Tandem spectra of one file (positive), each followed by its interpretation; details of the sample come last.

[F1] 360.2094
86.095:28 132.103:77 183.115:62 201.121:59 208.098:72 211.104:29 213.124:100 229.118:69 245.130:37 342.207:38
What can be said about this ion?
Small ions: 132.103 C6H14NO2+, 86.095 C5H12N+. Often a marker: 86.095 (leucine or isoleucine immonium); isomers are possible. Eluted at 135 s.

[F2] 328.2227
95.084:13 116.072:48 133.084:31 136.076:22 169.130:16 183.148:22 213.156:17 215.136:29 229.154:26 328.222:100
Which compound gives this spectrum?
Ion formula probably C16H30N3O4+. Eluted at 136 s.

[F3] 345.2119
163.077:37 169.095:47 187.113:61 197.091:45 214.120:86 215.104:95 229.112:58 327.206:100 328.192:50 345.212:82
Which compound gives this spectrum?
The ion is C15H29N4O5+. This scan alone may not settle the call. Eluted at 137 s.

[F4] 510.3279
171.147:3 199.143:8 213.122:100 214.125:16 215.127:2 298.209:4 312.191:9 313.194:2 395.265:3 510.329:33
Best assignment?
[M+H]+ of C25H43N5O6; probably CC(C)C(N)C(=O)NC(C(=O)NC(C(=O)N1CCCC1C(=O)N1CCCC1C(=O)O)C(C)C)C(C)C or a near isomer. Class: Polypeptides. Confidence 0.77. Eluted at 141 s.
Chance of each structure for C25H43N5O6 [M+H]+: CC(C)C(N)C(=O)NC(C(=O)NC(C(=O)N1CCCC1C(=O)N1CCCC1C(=O)O)C(C)C)C(C)C, p=0.77; none of these, p=0.23

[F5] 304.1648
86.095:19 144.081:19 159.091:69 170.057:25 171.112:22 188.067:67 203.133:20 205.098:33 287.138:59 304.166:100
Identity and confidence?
Neutral losses: NH3 to 287.138. [M+H]+ of C16H21N3O3; probably Val-trp, CC(C)C(N)C(=O)NC(Cc1c[nH]c2ccccc12)C(=O)O or a near isomer. Class: Carboxylic acids and derivatives. Confidence 0.75. Eluted at 141 s.
Chance of each structure for C16H21N3O3 [M+H]+: 2-(2-aminopentanoylamino)-3-(1H-indol-3-yl)propanoic acid, CCCC(N)C(=O)NC(Cc1c[nH]c2ccccc12)C(=O)O, p=0.29; Val-trp, CC(C)C(N)C(=O)NC(Cc1c[nH]c2ccccc12)C(=O)O, p=0.16; tryptophylvaline, CC(C)C(NC(=O)C(N)Cc1c[nH]c2ccccc12)C(=O)O, p=0.09; none of these, p=0.46

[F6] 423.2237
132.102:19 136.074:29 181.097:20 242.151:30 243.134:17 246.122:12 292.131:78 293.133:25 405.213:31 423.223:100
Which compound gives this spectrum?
Neutral losses: H2O to 405.213. Ion formula probably C20H31N4O6+. Confidence 0.58. Eluted at 142 s.
Chance of each structure for C20H30N4O6 [M+H]+: Tyr-Gln-Leu, CC(C)CC(NC(=O)C(CCC(N)=O)NC(=O)C(N)Cc1ccc(O)cc1)C(=O)O, p=0.14; Tyr-Gln-Ile, CCC(C)C(NC(=O)C(CCC(N)=O)NC(=O)C(N)Cc1ccc(O)cc1)C(=O)O, p=0.07; COC(=O)C(NC(=O)CNC(=O)C(C)NC(=O)C(N)Cc1ccc(O)cc1)C(C)C, p=0.06; Gln-Tyr-Leu, CC(C)CC(NC(=O)C(Cc1ccc(O)cc1)NC(=O)C(N)CCC(N)=O)C(=O)O, p=0.06; Gln-Tyr-Ile, CCC(C)C(NC(=O)C(Cc1ccc(O)cc1)NC(=O)C(N)CCC(N)=O)C(=O)O, p=0.05; none of these, p=0.62

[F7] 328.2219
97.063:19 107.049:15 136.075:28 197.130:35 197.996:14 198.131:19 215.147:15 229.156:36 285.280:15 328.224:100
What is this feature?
Ion formula probably C16H30N3O4+. Eluted at 143 s.

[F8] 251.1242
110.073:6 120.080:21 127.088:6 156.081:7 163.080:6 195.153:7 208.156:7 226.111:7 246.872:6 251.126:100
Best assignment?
No confident match or formula. Eluted at 143 s.

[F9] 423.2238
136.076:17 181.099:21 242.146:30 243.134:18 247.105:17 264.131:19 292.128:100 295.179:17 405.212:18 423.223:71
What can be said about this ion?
Neutral losses: H2O to 405.212. Ion formula probably C20H31N4O6+. This scan alone may not settle the call. Confidence 0.81. Eluted at 144 s.
Chance of each structure for C20H30N4O6 [M+H]+: Tyr-Gln-Ile, CCC(C)C(NC(=O)C(CCC(N)=O)NC(=O)C(N)Cc1ccc(O)cc1)C(=O)O, p=0.09; Tyr-Gln-Leu, CC(C)CC(NC(=O)C(CCC(N)=O)NC(=O)C(N)Cc1ccc(O)cc1)C(=O)O, p=0.08; none of these, p=0.83

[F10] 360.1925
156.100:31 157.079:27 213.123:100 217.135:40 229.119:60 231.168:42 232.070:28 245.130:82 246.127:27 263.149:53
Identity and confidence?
Candidate ion formulas, none certain: C19H26N3O4+ (75% of fragment height). Eluted at 144 s.

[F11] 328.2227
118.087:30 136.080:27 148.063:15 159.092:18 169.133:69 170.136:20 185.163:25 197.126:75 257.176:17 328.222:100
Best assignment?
Small ions: 118.087 C5H12NO2+. Candidate ion formulas, none certain: C16H30N3O4+ (65% of fragment height). Eluted at 145 s.

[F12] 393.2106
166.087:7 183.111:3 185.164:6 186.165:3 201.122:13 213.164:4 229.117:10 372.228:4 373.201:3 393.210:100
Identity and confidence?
Ion formula probably C16H34NaO9+. Another ion of the same compound would help confirm this. Eluted at 145 s.

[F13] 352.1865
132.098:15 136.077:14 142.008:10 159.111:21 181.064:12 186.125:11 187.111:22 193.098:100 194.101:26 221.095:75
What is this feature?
Ion formula probably C17H26N3O5+. Confidence 0.59. Eluted at 146 s.
Chance of each structure for C17H25N3O5 [M+H]+: Gly-Tyr-Leu, CC(C)CC(NC(=O)C(Cc1ccc(O)cc1)NC(=O)CN)C(=O)O, p=0.20; Gly-Tyr-Ile, CCC(C)C(NC(=O)C(Cc1ccc(O)cc1)NC(=O)CN)C(=O)O, p=0.13; Tyr-Gly-Leu, CC(C)CC(NC(=O)CNC(=O)C(N)Cc1ccc(O)cc1)C(=O)O, p=0.06; Tyr-Gly-Ile, CCC(C)C(NC(=O)CNC(=O)C(N)Cc1ccc(O)cc1)C(=O)O, p=0.04; none of these, p=0.57

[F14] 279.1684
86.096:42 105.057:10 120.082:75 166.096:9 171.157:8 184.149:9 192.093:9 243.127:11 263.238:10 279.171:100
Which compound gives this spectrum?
Ion formula probably C15H23N2O3+. Eluted at 147 s.

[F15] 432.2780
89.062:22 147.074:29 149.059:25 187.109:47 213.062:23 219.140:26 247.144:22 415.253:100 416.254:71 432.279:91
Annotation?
Neutral losses: NH3 to 415.253. Ion formula probably C18H42NO10+. This scan alone may not settle the call. Eluted at 147 s.

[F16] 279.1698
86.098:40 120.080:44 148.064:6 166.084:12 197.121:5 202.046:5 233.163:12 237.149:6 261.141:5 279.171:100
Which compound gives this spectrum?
Neutral losses: CH2O2 to 233.163. C15H23N2O3+; most likely C15H22N2O3 as [M+H]+. No structure assigned. Class: Carboxylic acids and derivatives. Confidence 0.90. Eluted at 148 s.
Chance of each structure for C15H22N2O3 [M+H]+: H-Leu-Phe-OH, CC(C)CC(N)C(=O)NC(Cc1ccccc1)C(=O)O, p=0.14; H-Ile-Phe, CCC(C)C(N)C(=O)NC(Cc1ccccc1)C(=O)O, p=0.10; none of these, p=0.76

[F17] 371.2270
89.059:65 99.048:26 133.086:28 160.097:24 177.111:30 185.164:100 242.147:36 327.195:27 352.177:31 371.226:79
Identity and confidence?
The ion is C16H35O9+. This scan alone may not settle the call. Much of the strong signal is not assigned to this ion. Eluted at 148 s.

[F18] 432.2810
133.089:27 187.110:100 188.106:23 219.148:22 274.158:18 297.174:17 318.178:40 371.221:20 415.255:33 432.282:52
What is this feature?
Neutral losses: NH3 to 415.255. Ion formula probably C18H42NO10+. This scan alone may not settle the call. Eluted at 149 s.

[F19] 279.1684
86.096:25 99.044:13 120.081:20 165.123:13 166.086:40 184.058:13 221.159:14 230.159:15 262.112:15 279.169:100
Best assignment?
[M+H]+ of C15H22N2O3; a weak lead is H-Leu-Phe-OH, CC(C)CC(N)C(=O)NC(Cc1ccccc1)C(=O)O or something close to it. This scan alone may not settle the call. Confidence 0.54. Eluted at 150 s.
Chance of each structure for C15H22N2O3 [M+H]+: H-Leu-Phe-OH, CC(C)CC(N)C(=O)NC(Cc1ccccc1)C(=O)O, p=0.25; none of these, p=0.75

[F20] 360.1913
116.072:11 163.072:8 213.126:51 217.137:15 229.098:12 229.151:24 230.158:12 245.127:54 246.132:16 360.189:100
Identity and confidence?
Ion formula probably C19H26N3O4+. Confidence 0.60. Eluted at 151 s.
Chance of each structure for C19H25N3O4 [M+H]+: Phe-Pro-Pro, NC(Cc1ccccc1)C(=O)N1CCCC1C(=O)N1CCCC1C(=O)O, p=0.20; Pro-Phe-Pro, O=C(NC(Cc1ccccc1)C(=O)N1CCCC1C(=O)O)C1CCCN1, p=0.08; none of these, p=0.72

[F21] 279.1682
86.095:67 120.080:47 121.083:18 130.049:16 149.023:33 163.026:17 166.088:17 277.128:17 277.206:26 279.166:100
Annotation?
Small ions: 86.095 C5H12N+. Often a marker: 86.095 (leucine or isoleucine immonium); isomers are possible. Candidate ion formulas, none certain: C15H23N2O3+ (51% of fragment height). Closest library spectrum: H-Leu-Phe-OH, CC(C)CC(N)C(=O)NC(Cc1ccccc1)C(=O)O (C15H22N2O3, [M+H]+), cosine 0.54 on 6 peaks; too weak to name it. Eluted at 151 s.

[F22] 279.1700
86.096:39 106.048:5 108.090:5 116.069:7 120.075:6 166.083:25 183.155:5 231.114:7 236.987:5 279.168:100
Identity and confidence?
C15H23N2O3+; most likely C15H22N2O3 as [M+H]+. No structure assigned. Eluted at 152 s.

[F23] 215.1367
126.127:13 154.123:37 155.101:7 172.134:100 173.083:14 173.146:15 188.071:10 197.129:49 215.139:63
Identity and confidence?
C10H19N2O3+; most likely C10H18N2O3 as [M+H]+. No structure assigned. Confidence 0.80. Eluted at 152 s.
Chance of each structure for C10H18N2O3 [M+H]+: Dethiobiotin, CC1NC(=O)NC1CCCCCC(=O)O, p=0.42; none of these, p=0.58

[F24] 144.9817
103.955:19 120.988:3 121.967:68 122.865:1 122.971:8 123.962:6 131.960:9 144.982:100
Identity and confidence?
Ion formula probably C5H2N2NaS+. This scan alone may not settle the call. Eluted at 153 s.

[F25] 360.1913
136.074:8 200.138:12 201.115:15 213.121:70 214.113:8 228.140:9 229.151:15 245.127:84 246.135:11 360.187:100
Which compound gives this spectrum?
No annotation. Eluted at 154 s.

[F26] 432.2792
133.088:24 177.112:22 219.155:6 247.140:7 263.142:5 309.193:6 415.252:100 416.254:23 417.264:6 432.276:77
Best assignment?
Neutral losses: NH3 to 415.252. Ion formula probably C18H42NO10+. Another ion of the same compound would help confirm this. Confidence 0.83. Eluted at 154 s.

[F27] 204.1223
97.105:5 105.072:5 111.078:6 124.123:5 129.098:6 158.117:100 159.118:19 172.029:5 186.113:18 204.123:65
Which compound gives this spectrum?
Neutral losses: CH2O2 to 158.117. The ion is C9H18NO4+. Class: Carboxylic acids and derivatives. This scan alone may not settle the call. Confidence 0.98. Eluted at 154 s.

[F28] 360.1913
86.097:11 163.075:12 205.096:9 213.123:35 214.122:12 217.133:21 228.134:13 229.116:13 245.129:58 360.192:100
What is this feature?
Ion formula probably C19H26N3O4+. Confidence 0.60. Eluted at 155 s.
Chance of each structure for C19H25N3O4 [M+H]+: Phe-Pro-Pro, NC(Cc1ccccc1)C(=O)N1CCCC1C(=O)N1CCCC1C(=O)O, p=0.20; Pro-Phe-Pro, O=C(NC(Cc1ccccc1)C(=O)N1CCCC1C(=O)O)C1CCCN1, p=0.08; none of these, p=0.72

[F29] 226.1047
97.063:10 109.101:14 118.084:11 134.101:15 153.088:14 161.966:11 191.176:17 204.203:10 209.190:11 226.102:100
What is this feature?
Neutral losses: C5H7NO3 to 97.063. Eluted at 157 s.

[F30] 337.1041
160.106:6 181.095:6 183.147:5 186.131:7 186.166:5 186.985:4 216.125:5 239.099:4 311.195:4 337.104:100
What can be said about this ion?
Ion formula probably C18H18NaO5+. Another ion of the same compound would help confirm this. Eluted at 158 s.

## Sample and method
Organism or sample type: Homo sapiens
Mass spectrometer: maXis
Preparation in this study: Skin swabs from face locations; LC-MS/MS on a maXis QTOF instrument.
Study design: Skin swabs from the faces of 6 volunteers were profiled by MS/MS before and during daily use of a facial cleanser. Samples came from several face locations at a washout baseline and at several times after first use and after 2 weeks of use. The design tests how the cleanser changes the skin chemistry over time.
Treatment: Colgate facial cleanser
Time: day 14, 88 hours after use
Material: facial skin swab
Project: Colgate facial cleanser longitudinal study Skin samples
